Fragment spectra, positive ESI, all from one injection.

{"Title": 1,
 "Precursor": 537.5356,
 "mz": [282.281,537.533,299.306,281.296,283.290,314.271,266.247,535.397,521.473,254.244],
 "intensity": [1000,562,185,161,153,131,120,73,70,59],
 "assignment": ["C18H36NO+","precursor","C18H39N2O+","C18H37N2+","","","C17H32NO+","","",""]}
Annotation: C34H69N2O2+; most likely C34H68N2O2 as [M+H]+. No structure assigned. This scan alone may not settle the call. Eluted at 505 s.
Ranked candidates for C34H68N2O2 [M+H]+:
  0.24 N-[2-(hexadecanoylamino)ethyl]hexadecanamide, CCCCCCCCCCCCCCCC(=O)NCCNC(=O)CCCCCCCCCCCCCCC
  0.76 something else

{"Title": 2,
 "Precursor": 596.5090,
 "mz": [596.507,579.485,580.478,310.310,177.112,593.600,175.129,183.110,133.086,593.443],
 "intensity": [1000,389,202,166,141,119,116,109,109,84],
 "assignment": ["precursor","C32H67O8+ (loss of NH3)","C31H66NO8+ (loss of CH4)","C20H40NO+","","","","","",""]}
Annotation: Best ion formula, uncertain: C32H70NO8+. This scan alone may not settle the call. Eluted at 515 s.

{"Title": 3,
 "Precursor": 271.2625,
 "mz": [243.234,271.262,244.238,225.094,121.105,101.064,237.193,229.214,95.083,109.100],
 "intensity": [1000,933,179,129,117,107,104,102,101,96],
 "assignment": ["C15H31O2+ (loss of C2H4)","precursor","","","","","","","","C8H13+ (loss of C9H22O2)"]}
Annotation: Tentatively Ethyl pentadecanoate, CCCCCCCCCCCCCCC(=O)OCC or a related isomer (C17H34O2, [M+H]+). Likely class: Fatty Acyls. This scan alone may not settle the call. Eluted at 510 s.
Ranked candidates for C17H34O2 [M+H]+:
  0.64 Ethyl pentadecanoate, CCCCCCCCCCCCCCC(=O)OCC
  0.36 something else

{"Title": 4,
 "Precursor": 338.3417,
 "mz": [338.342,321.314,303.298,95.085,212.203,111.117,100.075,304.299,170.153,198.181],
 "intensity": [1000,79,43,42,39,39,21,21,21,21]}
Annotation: Likely the lipid FA 22:1 amide (C22H43NO, [M+H]+). Eluted at 504 s.

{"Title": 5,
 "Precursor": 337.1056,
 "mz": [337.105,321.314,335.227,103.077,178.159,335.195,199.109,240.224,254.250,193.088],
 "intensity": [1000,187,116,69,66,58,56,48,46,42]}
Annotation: Best ion formula, uncertain: C18H18NaO5+. This scan alone may not settle the call. Eluted at 515 s.

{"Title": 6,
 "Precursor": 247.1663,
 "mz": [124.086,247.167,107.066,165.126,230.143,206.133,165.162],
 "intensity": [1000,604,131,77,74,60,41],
 "assignment": ["C6H10N3+ (loss of C6H9N3)","precursor","","","","",""]}
Annotation: Best ion formula, uncertain: C12H19N6+. This scan alone may not settle the call. Eluted at 516 s.

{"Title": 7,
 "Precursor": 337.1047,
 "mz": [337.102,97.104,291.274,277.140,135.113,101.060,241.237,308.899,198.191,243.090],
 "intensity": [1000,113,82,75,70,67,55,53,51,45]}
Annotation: Best ion formula, uncertain: C18H18NaO5+. This scan alone may not settle the call. Eluted at 512 s.

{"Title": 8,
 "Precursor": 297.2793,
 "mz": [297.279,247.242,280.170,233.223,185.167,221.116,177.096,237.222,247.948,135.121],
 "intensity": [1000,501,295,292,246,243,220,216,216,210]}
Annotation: Ion formula C19H37O2+; adduct and structure open. This scan alone may not settle the call. Eluted at 519 s.

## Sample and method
Source: Homo sapiens
Acquired on: maXis
Preparation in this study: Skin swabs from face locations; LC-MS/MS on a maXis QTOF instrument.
Sample: material: facial skin swab; time: day 14, 84 hours after use; treatment: Colgate facial cleanser
Data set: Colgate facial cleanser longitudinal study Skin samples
